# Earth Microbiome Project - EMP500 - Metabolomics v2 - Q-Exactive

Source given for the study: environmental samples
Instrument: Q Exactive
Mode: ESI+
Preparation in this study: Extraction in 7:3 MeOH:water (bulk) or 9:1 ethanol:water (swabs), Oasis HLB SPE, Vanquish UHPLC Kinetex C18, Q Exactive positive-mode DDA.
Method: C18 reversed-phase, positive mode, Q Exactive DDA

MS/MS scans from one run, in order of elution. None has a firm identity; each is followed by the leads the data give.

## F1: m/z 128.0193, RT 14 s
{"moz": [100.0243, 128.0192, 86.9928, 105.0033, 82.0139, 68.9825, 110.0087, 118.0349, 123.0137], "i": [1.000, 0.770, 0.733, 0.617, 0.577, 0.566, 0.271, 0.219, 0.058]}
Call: Probably not a sample metabolite as such: magnesium adduct ion, MgC3H6NO3+.

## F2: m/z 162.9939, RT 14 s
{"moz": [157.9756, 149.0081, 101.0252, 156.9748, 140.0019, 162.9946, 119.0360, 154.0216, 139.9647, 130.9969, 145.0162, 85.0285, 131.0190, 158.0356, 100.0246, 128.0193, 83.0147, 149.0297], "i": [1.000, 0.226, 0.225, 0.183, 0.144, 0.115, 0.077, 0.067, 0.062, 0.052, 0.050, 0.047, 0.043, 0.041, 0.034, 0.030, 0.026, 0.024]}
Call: Reads as metal adduct ion.

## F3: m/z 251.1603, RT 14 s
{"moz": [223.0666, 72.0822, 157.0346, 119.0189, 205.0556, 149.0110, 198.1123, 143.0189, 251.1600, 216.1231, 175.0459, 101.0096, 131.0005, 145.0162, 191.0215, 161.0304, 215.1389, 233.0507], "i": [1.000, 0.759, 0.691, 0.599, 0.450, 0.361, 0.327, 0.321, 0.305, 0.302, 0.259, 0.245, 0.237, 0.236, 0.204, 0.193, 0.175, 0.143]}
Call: Ion formula C10H23N2O5+; adduct and structure open. Another ion of the same compound would help confirm this.

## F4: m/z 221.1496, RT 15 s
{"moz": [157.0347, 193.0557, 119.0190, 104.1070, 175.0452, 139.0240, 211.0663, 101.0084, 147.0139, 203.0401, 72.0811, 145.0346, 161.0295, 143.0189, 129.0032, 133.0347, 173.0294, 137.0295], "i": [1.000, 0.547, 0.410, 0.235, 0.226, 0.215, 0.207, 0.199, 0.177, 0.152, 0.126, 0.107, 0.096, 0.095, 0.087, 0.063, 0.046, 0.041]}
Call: Ion formula C9H21N2O4+; adduct and structure open. Another ion of the same compound would help confirm this. Some main peaks are unassigned, so the spectrum may be mixed.

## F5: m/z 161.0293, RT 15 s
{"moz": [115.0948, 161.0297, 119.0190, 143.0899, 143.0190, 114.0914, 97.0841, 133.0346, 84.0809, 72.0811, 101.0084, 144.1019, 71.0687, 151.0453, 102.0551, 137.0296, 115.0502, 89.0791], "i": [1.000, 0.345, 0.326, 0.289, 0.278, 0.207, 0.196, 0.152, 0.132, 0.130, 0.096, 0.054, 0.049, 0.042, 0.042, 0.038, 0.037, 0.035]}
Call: Probably not a sample metabolite as such: magnesium adduct ion, MgC4H9O5+. This scan alone may not settle the call.

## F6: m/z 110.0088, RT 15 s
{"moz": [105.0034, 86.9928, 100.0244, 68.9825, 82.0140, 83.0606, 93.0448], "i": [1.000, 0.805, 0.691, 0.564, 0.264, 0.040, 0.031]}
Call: Probably not a sample metabolite as such: magnesium adduct ion, MgC3H4NO2+.

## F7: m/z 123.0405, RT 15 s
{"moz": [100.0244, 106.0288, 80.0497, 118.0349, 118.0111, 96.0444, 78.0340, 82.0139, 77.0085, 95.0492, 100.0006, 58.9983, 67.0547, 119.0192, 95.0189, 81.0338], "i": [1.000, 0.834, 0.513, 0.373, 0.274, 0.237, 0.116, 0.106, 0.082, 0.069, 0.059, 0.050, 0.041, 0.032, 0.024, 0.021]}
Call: Probably not a sample metabolite as such: magnesium adduct ion, MgC4H7N2O+. This scan alone may not settle the call.

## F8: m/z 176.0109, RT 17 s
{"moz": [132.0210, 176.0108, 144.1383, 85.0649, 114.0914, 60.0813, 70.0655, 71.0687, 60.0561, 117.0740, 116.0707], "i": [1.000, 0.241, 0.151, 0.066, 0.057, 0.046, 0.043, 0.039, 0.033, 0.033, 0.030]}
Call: C7H7KNO2+; most likely C7H7NO2 as [M+K]+. No structure assigned. Another ion of the same compound would help confirm this.
Peak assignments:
- 132.0210 C6H7KN+ (CO2 lost)
- 176.0108 C7H7KNO2+ precursor

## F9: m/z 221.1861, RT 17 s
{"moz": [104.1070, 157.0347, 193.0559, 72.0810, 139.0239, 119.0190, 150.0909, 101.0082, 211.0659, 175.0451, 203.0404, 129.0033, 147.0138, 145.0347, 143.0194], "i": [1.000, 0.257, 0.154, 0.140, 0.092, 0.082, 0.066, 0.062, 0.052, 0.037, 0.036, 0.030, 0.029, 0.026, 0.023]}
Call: Ion formula probably C10H25N2O3+. Another ion of the same compound would help confirm this.
Peak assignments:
- 72.0810 C4H10N+
- 104.1070 C5H14NO+

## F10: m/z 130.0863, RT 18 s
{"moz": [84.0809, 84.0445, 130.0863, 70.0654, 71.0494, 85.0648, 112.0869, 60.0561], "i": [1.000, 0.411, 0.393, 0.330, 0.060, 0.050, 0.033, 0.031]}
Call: Tentatively Pipecolic acid, O=C(O)C1CCCCN1 (C6H11NO2, [M+H]+). Class: Carboxylic acids and derivatives.
Peak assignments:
- 70.0654 C4H8N+ (C2H4O2 lost)
- 71.0494 C4H7O+ (C2H5NO lost)
- 84.0445 C4H6NO+ (C2H6O lost)
- 84.0809 C5H10N+ (CH2O2 lost)
- 85.0648 C5H9O+ (CH3NO lost)
- 130.0863 C6H12NO2+ precursor
Candidates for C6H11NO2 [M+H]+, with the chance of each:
- Pipecolic acid, O=C(O)C1CCCCN1: 0.68
- not listed: 0.32

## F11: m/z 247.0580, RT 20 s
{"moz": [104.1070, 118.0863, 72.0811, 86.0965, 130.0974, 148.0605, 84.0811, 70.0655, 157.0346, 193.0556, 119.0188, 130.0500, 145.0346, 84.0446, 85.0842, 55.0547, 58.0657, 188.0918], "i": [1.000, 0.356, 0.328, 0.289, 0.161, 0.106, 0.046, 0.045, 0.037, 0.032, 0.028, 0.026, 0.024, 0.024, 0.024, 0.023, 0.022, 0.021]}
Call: Fragments with one fitting formula: 148.0605 C5H10NO4+, 130.0974 C5H12N3O+, 118.0863 C5H12NO2+, 86.0965 C5H12N+, 72.0811 C4H10N+. Possible markers: 86.0965 (leucine or isoleucine immonium).

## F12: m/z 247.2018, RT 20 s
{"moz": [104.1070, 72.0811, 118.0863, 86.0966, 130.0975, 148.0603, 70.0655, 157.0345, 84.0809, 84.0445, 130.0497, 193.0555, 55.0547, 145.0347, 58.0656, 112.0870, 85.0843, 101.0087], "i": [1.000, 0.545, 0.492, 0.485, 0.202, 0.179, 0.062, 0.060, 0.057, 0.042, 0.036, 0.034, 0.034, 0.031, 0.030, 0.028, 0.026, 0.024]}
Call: Ion formula probably C12H27N2O3+.
Peak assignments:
- 70.0655 C4H8N+
- 72.0811 C4H10N+
- 84.0445 C4H6NO+
- 84.0809 C5H10N+
- 86.0966 C5H12N+
- 104.1070 C5H14NO+
- 118.0863 C5H12NO2+

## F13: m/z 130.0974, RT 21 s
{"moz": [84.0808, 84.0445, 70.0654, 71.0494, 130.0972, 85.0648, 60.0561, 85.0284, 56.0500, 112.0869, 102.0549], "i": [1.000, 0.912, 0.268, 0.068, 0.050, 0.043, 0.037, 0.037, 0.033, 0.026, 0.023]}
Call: Ion formula C5H12N3O+; adduct and structure open.
Peak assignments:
- 70.0654 C4H8N+ (CH4N2O lost)
- 71.0494 C4H7O+ (CH5N3 lost)
- 84.0445 C4H6NO+ (CH6N2 lost)
- 130.0972 C5H12N3O+ precursor

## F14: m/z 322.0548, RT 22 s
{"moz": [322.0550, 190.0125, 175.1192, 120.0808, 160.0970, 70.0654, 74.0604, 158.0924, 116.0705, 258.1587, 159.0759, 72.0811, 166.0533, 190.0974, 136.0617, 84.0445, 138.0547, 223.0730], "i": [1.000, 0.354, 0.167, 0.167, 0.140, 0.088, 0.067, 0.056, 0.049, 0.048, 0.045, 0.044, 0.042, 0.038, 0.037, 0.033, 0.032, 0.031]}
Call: Losses from the precursor: C5H8O4 to 190.0125. Fragments with one fitting formula: 159.0759 C6H11N2O3+, 158.0924 C6H12N3O2+, 138.0547 C7H8NO2+, 136.0617 C5H6N5+, 120.0808 C8H10N+, 116.0705 C5H10NO2+, 84.0445 C4H6NO+, 74.0604 C3H8NO+, 72.0811 C4H10N+, 70.0654 C4H8N+. Possible markers: 120.0808 (phenylalanine immonium), 70.0654 (proline immonium).

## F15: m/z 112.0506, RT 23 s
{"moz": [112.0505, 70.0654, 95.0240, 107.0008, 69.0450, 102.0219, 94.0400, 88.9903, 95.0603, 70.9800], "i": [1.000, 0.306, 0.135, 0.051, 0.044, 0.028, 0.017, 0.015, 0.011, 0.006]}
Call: C4H6N3O+; most likely C4H5N3O as [M+H]+. No structure assigned.

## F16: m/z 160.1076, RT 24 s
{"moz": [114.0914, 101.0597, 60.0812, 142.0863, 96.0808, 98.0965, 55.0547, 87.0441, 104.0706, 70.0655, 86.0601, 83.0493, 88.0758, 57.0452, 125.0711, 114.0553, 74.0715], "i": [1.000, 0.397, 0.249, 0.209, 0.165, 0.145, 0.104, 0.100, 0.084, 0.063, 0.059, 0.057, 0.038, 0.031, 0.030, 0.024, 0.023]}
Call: Ion formula probably C6H14N3O2+. This scan alone may not settle the call.

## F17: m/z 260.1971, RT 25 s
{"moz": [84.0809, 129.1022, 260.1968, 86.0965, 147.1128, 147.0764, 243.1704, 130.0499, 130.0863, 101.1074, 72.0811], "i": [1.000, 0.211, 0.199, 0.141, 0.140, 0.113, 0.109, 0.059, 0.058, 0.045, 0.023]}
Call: Tentatively H-Lys-Leu-OH, CC(C)CC(NC(=O)C(N)CCCCN)C(=O)O or a related isomer (C12H25N3O3, [M+H]+). Class: Carboxylic acids and derivatives.
Peak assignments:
- 84.0809 C5H10N+
- 86.0965 C5H12N+
- 101.1074 C5H13N2+
- 129.1022 C6H13N2O+
- 130.0499 C5H8NO3+
- 130.0863 C6H12NO2+
- 147.0764 C5H11N2O3+
- 243.1704 C12H23N2O3+ (NH3 lost)
- 260.1968 C12H26N3O3+ precursor
Candidates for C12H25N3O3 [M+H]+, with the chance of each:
- H-Lys-Leu-OH, CC(C)CC(NC(=O)C(N)CCCCN)C(=O)O: 0.57
- Lysyl-Isoleucine, CCC(C)C(NC(=O)C(N)CCCCN)C(=O)O: 0.04
- not listed: 0.39

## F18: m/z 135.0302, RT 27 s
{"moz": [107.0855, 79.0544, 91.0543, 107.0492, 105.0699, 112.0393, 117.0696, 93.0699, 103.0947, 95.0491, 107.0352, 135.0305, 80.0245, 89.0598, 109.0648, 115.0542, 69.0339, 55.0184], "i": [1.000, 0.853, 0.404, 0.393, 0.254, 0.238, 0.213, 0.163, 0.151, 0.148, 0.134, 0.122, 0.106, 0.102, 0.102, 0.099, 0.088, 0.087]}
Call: Ion formula probably C5H3N4O+. Another ion of the same compound would help confirm this. Some main peaks are unassigned, so the spectrum may be mixed.

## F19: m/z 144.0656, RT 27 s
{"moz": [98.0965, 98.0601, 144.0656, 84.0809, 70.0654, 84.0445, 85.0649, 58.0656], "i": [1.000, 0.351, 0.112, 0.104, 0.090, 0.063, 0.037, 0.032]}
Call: C6H10NO3+; most likely C6H9NO3 as [M+H]+. No structure assigned.

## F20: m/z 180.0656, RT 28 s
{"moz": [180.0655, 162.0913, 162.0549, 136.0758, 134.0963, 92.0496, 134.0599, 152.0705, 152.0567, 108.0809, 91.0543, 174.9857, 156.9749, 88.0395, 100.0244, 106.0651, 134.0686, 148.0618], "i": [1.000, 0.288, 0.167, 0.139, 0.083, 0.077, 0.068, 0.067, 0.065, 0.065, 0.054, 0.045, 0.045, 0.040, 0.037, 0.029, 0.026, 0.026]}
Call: C9H10NO3+; most likely C9H9NO3 as [M+H]+. No structure assigned.
Peak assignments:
- 88.0395 C3H6NO2+ (C6H4O lost)
- 91.0543 C7H7+ (C2H3NO3 lost)
- 92.0496 C6H6N+ (C3H4O3 lost)
- 106.0651 C7H8N+ (C2H2O3 lost)
- 108.0809 C7H10N+ (C2O3 lost)
- 134.0599 C8H8NO+ (CH2O2 lost)
- 136.0758 C8H10NO+ (CO2 lost)
- 152.0705 C8H10NO2+ (CO lost)
- 162.0549 C9H8NO2+ (H2O lost)
- 180.0655 C9H10NO3+ precursor
Candidates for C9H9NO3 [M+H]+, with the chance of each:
- Adrenochrome, CN1CC(O)C2=CC(=O)C(=O)C=C21: 0.34
- not listed: 0.66

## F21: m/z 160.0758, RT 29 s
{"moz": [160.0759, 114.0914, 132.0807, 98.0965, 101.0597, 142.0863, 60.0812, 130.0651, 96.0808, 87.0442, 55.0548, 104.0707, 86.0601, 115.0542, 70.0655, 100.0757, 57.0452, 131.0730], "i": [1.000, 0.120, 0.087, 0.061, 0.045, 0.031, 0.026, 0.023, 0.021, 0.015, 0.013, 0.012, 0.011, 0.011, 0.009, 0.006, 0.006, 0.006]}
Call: Ion formula C10H10NO+; adduct and structure open. This scan alone may not settle the call.

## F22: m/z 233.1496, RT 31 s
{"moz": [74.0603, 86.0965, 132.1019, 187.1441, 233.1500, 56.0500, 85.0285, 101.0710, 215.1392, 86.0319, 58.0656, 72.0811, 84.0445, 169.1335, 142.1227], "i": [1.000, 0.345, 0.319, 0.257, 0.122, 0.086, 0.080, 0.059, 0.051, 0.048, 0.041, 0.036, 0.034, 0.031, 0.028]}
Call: C10H21N2O4+; most likely C10H20N2O4 as [M+H]+. No structure assigned. Class: Carboxylic acids and derivatives.
Peak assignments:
- 56.0500 C3H6N+
- 58.0656 C3H8N+
- 74.0603 C3H8NO+
- 85.0285 C4H5O2+
- 86.0965 C5H12N+
- 101.0710 C4H9N2O+
- 132.1019 C6H14NO2+
- 187.1441 C9H19N2O2+ (CH2O2 lost)
- 215.1392 C10H19N2O3+ (H2O lost)
- 233.1500 C10H21N2O4+ precursor
Candidates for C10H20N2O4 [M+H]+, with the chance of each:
- Threonylleucine, CC(C)CC(NC(=O)C(N)C(C)O)C(=O)O: 0.30
- Thr-Ile, CCC(C)C(NC(=O)C(N)C(C)O)C(=O)O: 0.10
- not listed: 0.60

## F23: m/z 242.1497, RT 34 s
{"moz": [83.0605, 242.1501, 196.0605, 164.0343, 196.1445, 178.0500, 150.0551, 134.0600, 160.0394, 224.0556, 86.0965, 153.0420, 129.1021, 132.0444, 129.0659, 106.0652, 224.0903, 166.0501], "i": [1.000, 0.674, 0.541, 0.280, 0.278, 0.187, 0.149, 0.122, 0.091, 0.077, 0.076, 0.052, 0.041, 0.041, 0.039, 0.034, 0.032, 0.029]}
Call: C11H20N3O3+; most likely C11H19N3O3 as [M+H]+. No structure assigned. Class: Carboxylic acids and derivatives. This scan alone may not settle the call.
Peak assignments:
- 83.0605 C4H7N2+
- 86.0965 C5H12N+
- 129.1021 C6H13N2O+
- 132.0444 C8H6NO+
- 134.0600 C8H8NO+
- 150.0551 C8H8NO2+ (C3H12N2O lost)
- 196.1445 C10H18N3O+ (CH2O2 lost)
- 242.1501 C11H20N3O3+ precursor
Candidates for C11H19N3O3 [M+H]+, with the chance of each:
- CCC(C)C(NC(=O)C1CCC(N)=N1)C(=O)O (in silico): 0.09
- CC(C)CC(NC(=O)C1CCC(N)=N1)C(=O)O (in silico): 0.08
- not listed: 0.83

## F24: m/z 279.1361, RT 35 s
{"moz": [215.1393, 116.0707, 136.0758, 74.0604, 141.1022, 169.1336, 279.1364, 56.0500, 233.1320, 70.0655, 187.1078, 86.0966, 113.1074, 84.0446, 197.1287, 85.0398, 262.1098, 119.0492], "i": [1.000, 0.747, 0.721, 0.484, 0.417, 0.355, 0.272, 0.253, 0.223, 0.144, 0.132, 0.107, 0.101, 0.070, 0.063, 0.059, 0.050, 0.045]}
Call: C14H19N2O4+; most likely C14H18N2O4 as [M+H]+. No structure assigned.
Peak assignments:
- 56.0500 C3H6N+
- 70.0655 C4H8N+
- 74.0604 C3H8NO+
- 84.0446 C4H6NO+
- 85.0398 C3H5N2O+
- 86.0966 C5H12N+
- 113.1074 C6H13N2+
- 116.0707 C5H10NO2+
- 119.0492 C8H7O+
- 136.0758 C8H10NO+
- 141.1022 C7H13N2O+
- 187.1078 C8H15N2O3+ (C6H4O lost)
- 197.1287 C10H17N2O2+ (C4H2O2 lost)
- 279.1364 C14H19N2O4+ precursor

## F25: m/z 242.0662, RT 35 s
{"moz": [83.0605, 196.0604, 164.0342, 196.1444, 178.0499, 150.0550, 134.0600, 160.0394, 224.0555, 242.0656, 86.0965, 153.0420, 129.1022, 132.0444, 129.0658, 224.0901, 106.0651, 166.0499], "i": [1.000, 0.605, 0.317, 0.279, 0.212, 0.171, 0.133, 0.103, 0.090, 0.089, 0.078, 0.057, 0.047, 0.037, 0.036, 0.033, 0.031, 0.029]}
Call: C10H12NO6+; most likely C10H11NO6 as [M+H]+. No structure assigned.
Peak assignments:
- 134.0600 C8H8NO+
- 150.0550 C8H8NO2+ (C2H4O4 lost)
- 160.0394 C9H6NO2+ (CH6O4 lost)
- 164.0342 C8H6NO3+ (C2H6O3 lost)
- 178.0499 C9H8NO3+ (CH2O2 + H2O lost)
- 196.0604 C9H10NO4+ (CH2O2 lost)
- 224.0555 C10H10NO5+ (H2O lost)
- 242.0656 C10H12NO6+ precursor
Candidates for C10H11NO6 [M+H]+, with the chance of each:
- O=C(O)c1ccc(O)c(NC(CO)C(=O)O)c1 (in silico): 0.15
- not listed: 0.85
